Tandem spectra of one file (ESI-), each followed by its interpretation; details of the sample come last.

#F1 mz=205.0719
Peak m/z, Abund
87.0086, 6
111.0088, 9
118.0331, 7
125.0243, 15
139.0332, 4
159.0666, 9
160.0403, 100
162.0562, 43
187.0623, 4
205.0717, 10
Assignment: Tentative composition C8H13O6-. Some main peaks are unassigned, so the spectrum may be mixed. RT 1.8 min. Energy setting: 30.

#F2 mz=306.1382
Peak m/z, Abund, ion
201.0959, 3, 
219.1061, 85, C10H19O3S- (C3H5NO2 lost)
220.1091, 3, 
306.1382, 100, precursor
Assignment: Tentative composition C13H24NO5S-. (p = 0.58). RT 2.1 min. Energy setting: 30.

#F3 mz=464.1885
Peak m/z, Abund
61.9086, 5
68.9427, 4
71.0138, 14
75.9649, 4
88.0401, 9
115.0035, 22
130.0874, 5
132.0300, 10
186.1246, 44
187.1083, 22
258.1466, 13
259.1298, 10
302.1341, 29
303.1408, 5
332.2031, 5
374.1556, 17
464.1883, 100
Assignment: Mass differences fit C6H10O5 to 302.1341. RT 2.7 min. Energy setting: 30.

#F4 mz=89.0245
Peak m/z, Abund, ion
59.0139, 4, C2H3O2- (CH2O lost)
60.9931, 31, CHO3- (C2H4 lost)
71.0138, 2, C3H3O2- (H2O lost)
72.9930, 2, C2HO3- (CH4 lost)
87.0088, 2, 
89.0244, 100, precursor
Assignment: [M-H]- of C3H6O3; probably Dihydroxyacetone, O=C(CO)CO or a near isomer. (p = 0.72). RT 3.4 min. Energy setting: 30.
Candidates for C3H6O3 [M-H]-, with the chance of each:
- Dihydroxyacetone, O=C(CO)CO, p=0.35
- Lactic acid, CC(O)C(=O)O, p=0.15
- 3-hydroxypropionic acid, O=C(O)CCO, p=0.07
- something else, p=0.43

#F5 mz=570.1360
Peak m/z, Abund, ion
57.9279, 6, 
78.9589, 78, O3P-
125.0354, 78, C5H5N2O2-
150.0422, 19, C5H4N5O-
195.0060, 47, C5H8O6P-
276.0104, 7, 
346.0558, 20, 
444.0925, 42, C15H19N5O9P-
570.1361, 100, precursor
Assignment: [M-H]- of C20H26N7O11P; a weak lead is Cc1cn(C2CC(OP(=O)(O)OCC3OC(n4cnc5c(=O)[nH]c(N)nc54)CC3O)C(CO)O2)c(=O)[nH]c1=O or something close to it. Likely class: Pyrimidine nucleotides. (p = 0.52). RT 3.8 min. Energy setting: 30.
Candidates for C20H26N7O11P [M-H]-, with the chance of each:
- Cc1cn(C2CC(OP(=O)(O)OCC3OC(n4cnc5c(=O)[nH]c(N)nc54)CC3O)C(CO)O2)c(=O)[nH]c1=O, p=0.18
- Cc1cn(C2CC(O)C(COP(=O)(O)OC3CC(n4cnc5c(=O)[nH]c(N)nc54)OC3CO)O2)c(=O)[nH]c1=O, p=0.05
- something else, p=0.77

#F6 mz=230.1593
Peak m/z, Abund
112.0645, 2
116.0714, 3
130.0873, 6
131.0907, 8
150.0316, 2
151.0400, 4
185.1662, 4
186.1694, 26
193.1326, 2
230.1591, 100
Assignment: Composition C11H21N2O3-; not identified further. The selected precursor is its M+1 isotope peak. RT 4.4 min. Energy setting: 30.

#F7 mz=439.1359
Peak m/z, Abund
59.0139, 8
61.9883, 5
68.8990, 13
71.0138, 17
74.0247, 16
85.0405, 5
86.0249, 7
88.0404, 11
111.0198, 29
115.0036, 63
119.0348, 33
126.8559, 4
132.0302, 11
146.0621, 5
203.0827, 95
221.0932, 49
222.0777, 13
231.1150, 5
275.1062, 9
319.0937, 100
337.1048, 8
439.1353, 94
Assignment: Candidate ion formulas, none certain: C19H23N2O10- (score 0.86, explains 87%). The first would be C19H24N2O10 as [M-H]-. Assuming C19H23N2O10-: fragments: 337.1048 C15H17N2O7-, 319.0937 C15H15N2O6-, 222.0777 C11H12NO4-, 221.0932 C11H13N2O3-, 203.0827 C11H11N2O2-, 132.0302 C4H6NO4-, 119.0348 C4H7O4-, 115.0036 C4H3O4-, 111.0198 C4H3N2O2-, 88.0404 C3H6NO2-, 86.0249 C3H4NO2-, 85.0405 C3H5N2O-, 74.0247 C2H4NO2-, 71.0138 C3H3O2-, 59.0139 C2H3O2-. RT 4.5 min. Energy setting: 30.

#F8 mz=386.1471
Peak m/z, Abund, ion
61.9882, 7, 
67.0301, 5, C3H3N2-
88.0405, 21, C3H6NO2-
99.0560, 7, C4H7N2O-
108.0564, 8, C5H6N3-
114.0195, 17, C4H4NO3-
134.0611, 12, C8H8NO-
144.0450, 4, C9H6NO-
163.0624, 5, C7H7N4O-
165.0793, 4, C9H11NO2-•
171.0409, 8, C6H7N2O4-
191.0576, 6, C8H7N4O2-
217.0621, 18, C11H9N2O3-
236.1156, 4, C10H14N5O2-
244.1094, 8, C13H14N3O2-
271.1190, 7, C14H15N4O2-
296.1149, 5, C15H14N5O2- (C3H6O3 lost)
297.0993, 30, C15H13N4O3- (C3H7NO2 lost)
324.1501, 4, 
351.4162, 4, 
368.1362, 18, C18H18N5O4- (H2O lost)
386.1476, 100, precursor
Assignment: Tentative composition C18H20N5O5-. (p = 0.78). RT 4.5 min. Energy setting: 30.

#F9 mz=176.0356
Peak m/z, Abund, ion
132.0454, 100, C8H6NO- (CO2 lost)
133.0490, 3, 
176.0353, 17, precursor
Assignment: C9H6NO3-; most likely C9H7NO3 as [M-H]-. No structure assigned. (p = 0.93). RT 4.9 min. Energy setting: 30.

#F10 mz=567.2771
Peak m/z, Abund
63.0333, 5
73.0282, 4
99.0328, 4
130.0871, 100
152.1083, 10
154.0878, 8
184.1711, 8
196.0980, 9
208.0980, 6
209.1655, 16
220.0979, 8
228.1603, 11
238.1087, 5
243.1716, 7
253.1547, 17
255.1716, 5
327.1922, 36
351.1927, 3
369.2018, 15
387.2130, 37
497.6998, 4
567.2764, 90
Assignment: Candidate ion formulas, none certain: C24H43N2O13- (score 0.51, explains 91%). Assuming C24H43N2O13-: fragment formulas: 387.2130 C18H31N2O7-, 369.2018 C18H29N2O6-, 327.1922 C16H27N2O5-, 255.1716 C13H23N2O3-, 253.1547 C13H21N2O3-, 243.1716 C12H23N2O3-, 238.1087 C12H16NO4-, 228.1603 C12H22NO3-, 220.0979 C12H14NO3-, 209.1655 C12H21N2O-, 208.0980 C11H14NO3-, 196.0980 C10H14NO3-, 184.1711 C11H22NO-, 154.0878 C8H12NO2-, 152.1083 C9H14NO-, 130.0871 C6H12NO2-. Mass differences fit C6H12O6 to 387.2130. RT 5.2 min. Energy setting: 30.

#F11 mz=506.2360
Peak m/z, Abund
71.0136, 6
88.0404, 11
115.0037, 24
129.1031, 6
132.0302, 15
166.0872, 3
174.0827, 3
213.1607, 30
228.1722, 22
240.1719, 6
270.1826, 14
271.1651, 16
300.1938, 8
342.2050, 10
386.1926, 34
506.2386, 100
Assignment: Candidate ion formulas, none certain: C21H36N3O11- (score 0.71, explains 89%). Assuming C21H36N3O11-: main product ions: 386.1926 C17H28N3O7-, 270.1826 C13H24N3O3-, 240.1719 C12H22N3O2-, 228.1722 C11H22N3O2-, 213.1607 C11H21N2O2-, 166.0872 C9H12NO2-, 132.0302 C4H6NO4-, 129.1031 C6H13N2O-, 115.0037 C4H3O4-, 88.0404 C3H6NO2-, 71.0136 C3H3O2-. RT 5.9 min. Energy setting: 30.

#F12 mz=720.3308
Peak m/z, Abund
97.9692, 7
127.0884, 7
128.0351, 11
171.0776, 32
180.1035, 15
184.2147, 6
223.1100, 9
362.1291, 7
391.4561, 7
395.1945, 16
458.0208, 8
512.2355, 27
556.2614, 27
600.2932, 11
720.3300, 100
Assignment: Unassigned. RT 6.0 min. Energy setting: 30.

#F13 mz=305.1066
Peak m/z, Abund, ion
68.0805, 7, 
68.0846, 3, 
96.9599, 100, HO4S-
305.1062, 90, precursor
Assignment: Tentative composition C13H21O6S-. (p = 0.53). RT 6.2 min. Energy setting: 30.

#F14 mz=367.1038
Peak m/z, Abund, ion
93.0345, 16, C6H5O-
111.0451, 5, C6H7O2-
134.0373, 10, C8H6O2-•
137.0243, 4, 
155.0351, 4, 
173.0454, 100, C7H9O5- (piece *C1CC(O)(C(=O)O)CC(O)C1O)
193.0506, 14, C10H9O4- (piece *OC(=O)C=Cc1ccc(O)c(OC)c1)
367.1040, 18, precursor
Assignment: Likely 3-O-Feruloylquinic acid, COc1cc(C=CC(=O)OC2CC(O)(C(=O)O)CC(O)C2O)ccc1O (C17H20O9, [M-H]-). Likely class: Organooxygen compounds. (p = 0.75). RT 6.6 min. Energy setting: 30.
Candidates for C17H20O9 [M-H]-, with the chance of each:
- 3-O-Feruloylquinic acid, COc1cc(C=CC(=O)OC2CC(O)(C(=O)O)CC(O)C2O)ccc1O, p=0.75
- 4-Feruloylquinic acid, COc1cc(C=CC(=O)OC2C(O)CC(O)(C(=O)O)CC2O)ccc1O, p=0.09
- something else, p=0.16

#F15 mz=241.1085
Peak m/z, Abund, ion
59.0139, 32, C2H3O2-
68.9603, 7, 
68.9639, 6, 
79.9344, 3, 
83.0500, 13, C5H7O-
86.0687, 3, 
103.9200, 5, 
120.1637, 3, 
149.9130, 3, 
179.1073, 9, C11H15O2- (CH2O3 lost)
181.0868, 67, C10H13O3- (C2H4O2 lost)
182.0900, 4, 
190.8840, 3, 
197.1177, 15, C11H17O3- (CO2 lost)
197.1549, 11, 
213.9167, 6, 
217.1114, 3, 
241.1079, 100, precursor
Assignment: Composition C12H17O5-; not identified further. This scan alone may not settle the call. (p = 0.98). RT 6.8 min. Energy setting: 30.

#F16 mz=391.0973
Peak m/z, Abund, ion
105.0014, 5, C3H5O2S-
111.0560, 18, C5H7N2O-
119.0504, 9, C8H7O-
122.0613, 8, C7H8NO-
123.0563, 6, C6H7N2O-
124.0403, 10, C6H6NO2-
134.0611, 7, C8H8NO-
139.0512, 20, C6H7N2O2-
150.0559, 13, C8H8NO2-
152.0719, 6, C8H10NO2-
160.0409, 11, C9H6NO2-
163.0399, 19, C9H7O3-
178.0511, 9, C9H8NO3-
180.0663, 21, C9H10NO3-
184.0438, 21, C8H10NO2S-
206.0455, 28, C10H8NO4-
259.1088, 18, C14H15N2O3-
275.1043, 15, C14H15N2O4-
303.0983, 21, C15H15N2O5- (C3H4OS lost)
313.1193, 12, C17H17N2O4- (CH2O2S lost)
357.1096, 17, C18H17N2O6- (H2S lost)
391.0970, 100, precursor
Assignment: Tentative composition C18H19N2O6S-. (p = 0.81). RT 6.8 min. Energy setting: 30.

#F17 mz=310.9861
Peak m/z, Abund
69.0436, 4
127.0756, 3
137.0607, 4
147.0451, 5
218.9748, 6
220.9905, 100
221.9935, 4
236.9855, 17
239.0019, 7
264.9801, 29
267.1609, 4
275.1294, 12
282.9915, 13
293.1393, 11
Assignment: Candidate ion formulas, none certain: C12H7O8S- (score 0.20, explains 58%). Mass differences fit CO to 282.9915, CH2O2 to 264.9801, C2H2O3 to 236.9855. RT 7.0 min. Energy setting: 30.

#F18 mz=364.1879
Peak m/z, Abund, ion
61.9883, 5, 
73.0408, 4, 
118.0664, 3, 
147.0453, 14, C9H7O2-
164.0717, 56, C9H10NO2-
169.0986, 11, C8H13N2O2-
177.1036, 4, C10H13N2O-
186.1247, 99, C8H16N3O2-
290.1881, 10, C16H24N3O2- (C2H2O3 lost)
334.1772, 74, C17H24N3O4- (CH2O lost)
335.1779, 6, 
364.1877, 100, precursor
Assignment: [M-H]- of C18H27N3O5; a weak lead is Leu-Ser-Phe, CC(C)CC(N)C(=O)NC(CO)C(=O)NC(Cc1ccccc1)C(=O)O or something close to it. Likely class: Polypeptides. (p = 0.52). RT 7.0 min. Energy setting: 30.
Candidates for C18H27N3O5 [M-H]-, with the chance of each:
- Leu-Ser-Phe, CC(C)CC(N)C(=O)NC(CO)C(=O)NC(Cc1ccccc1)C(=O)O, p=0.19
- Ile-Ser-Phe, CCC(C)C(N)C(=O)NC(CO)C(=O)NC(Cc1ccccc1)C(=O)O, p=0.10
- something else, p=0.71

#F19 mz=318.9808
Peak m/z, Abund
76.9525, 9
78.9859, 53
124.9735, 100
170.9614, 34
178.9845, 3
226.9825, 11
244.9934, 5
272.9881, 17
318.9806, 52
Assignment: Likely inorganic or metal-containing ion. (p = 0.65). RT 7.1 min. Energy setting: 30.

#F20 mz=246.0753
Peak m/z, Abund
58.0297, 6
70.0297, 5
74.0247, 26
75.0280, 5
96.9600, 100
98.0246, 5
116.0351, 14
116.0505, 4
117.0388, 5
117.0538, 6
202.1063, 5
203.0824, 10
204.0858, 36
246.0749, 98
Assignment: No annotation. The spectrum may be mixed. RT 7.3 min. Energy setting: 30.

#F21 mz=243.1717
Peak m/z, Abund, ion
68.9462, 5, 
114.0931, 2, C6H12NO-
128.0927, 2, 
129.1031, 2, C6H13N2O-
130.0871, 21, C6H12NO2-
181.1233, 2, C11H17O2- (CH6N2O lost)
199.1338, 2, C11H19O3- (CH4N2 lost)
199.1819, 27, C11H23N2O- (CO2 lost)
243.1715, 100, precursor
Assignment: C12H23N2O3-; most likely C12H24N2O3 as [M-H]-. No structure assigned. Likely class: Carboxylic acids and derivatives. (p = 0.97). RT 7.5 min. Energy setting: 30.
Candidates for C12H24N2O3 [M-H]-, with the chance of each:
- Leucylleucine, CC(C)CC(N)C(=O)NC(CC(C)C)C(=O)O, p=0.30
- H-Leu-Ile-OH, CCC(C)C(NC(=O)C(N)CC(C)C)C(=O)O, p=0.13
- H-Ile-Leu-OH, CCC(C)C(N)C(=O)NC(CC(C)C)C(=O)O, p=0.05
- Isoleucylisoleucine, CCC(C)C(N)C(=O)NC(C(=O)O)C(C)CC, p=0.04
- something else, p=0.48

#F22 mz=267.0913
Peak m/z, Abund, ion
96.9601, 83, HO4S-
187.1339, 14, C10H19O3- (SO3 lost)
267.0909, 100, precursor
Assignment: C10H19O6S-; most likely C10H20O6S as [M-H]-. No structure assigned. (p = 0.75). RT 7.7 min. Energy setting: 30.

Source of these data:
Instrument: Thermo Scientific Q Exactive Plus
